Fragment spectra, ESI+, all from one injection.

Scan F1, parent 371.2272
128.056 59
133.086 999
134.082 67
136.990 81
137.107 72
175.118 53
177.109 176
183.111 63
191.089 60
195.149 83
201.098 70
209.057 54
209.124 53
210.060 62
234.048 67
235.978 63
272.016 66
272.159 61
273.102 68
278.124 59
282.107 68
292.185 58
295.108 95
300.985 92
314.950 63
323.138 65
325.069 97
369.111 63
Ion formula probably C16H35O9+. Elutes at 2.7 min.
Peak formulas, by exact mass: 191.089 C8H15O5+; 133.086 C6H13O3+

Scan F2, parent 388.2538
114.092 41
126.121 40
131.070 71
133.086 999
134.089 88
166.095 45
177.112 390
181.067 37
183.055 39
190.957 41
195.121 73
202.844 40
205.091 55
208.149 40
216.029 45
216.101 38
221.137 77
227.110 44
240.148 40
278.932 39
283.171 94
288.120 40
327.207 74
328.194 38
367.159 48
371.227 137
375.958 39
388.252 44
Ion formula probably C16H38NO9+. Another ion of the same compound would help confirm this. Elutes at 2.7 min.
Peak formulas, by exact mass: 388.252 precursor; 371.227 C16H35O9+ loss of NH3; 195.121 C8H19O5+; 177.112 C8H17O4+; 133.086 C6H13O3+; 131.070 C6H11O3+; 114.092 C6H12NO+

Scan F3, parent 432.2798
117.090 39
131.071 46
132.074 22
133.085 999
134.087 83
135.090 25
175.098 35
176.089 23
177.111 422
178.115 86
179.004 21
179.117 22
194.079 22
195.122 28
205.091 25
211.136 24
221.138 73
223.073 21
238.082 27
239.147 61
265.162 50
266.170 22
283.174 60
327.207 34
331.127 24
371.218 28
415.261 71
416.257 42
[M+NH4]+ of C18H38O10, probably Nonaethylene glycol, OCCOCCOCCOCCOCCOCCOCCOCCOCCO. Elutes at 2.9 min.
Peak formulas, by exact mass: 283.174 C12H27O7+ (*OCCOCCOCCOCCOCCOCCO); 239.147 C10H23O6+ (*OCCOCCOCCOCCOCCO); 221.138 C10H21O5+ (*CCOCCOCCOCCOCCO); 177.111 C8H17O4+ (*CCOCCOCCOCCO); 133.085 C6H13O3+ (*CCOCCOCCO); 131.071 C6H11O3+
Ranked candidates for C18H38O10 [M+NH4]+: 87% Nonaethylene glycol, OCCOCCOCCOCCOCCOCCOCCOCCOCCO; 13% other

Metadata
Organism: Actinomycetes
Study: T ISH SEVEN STRAIN MODELLING
Accession: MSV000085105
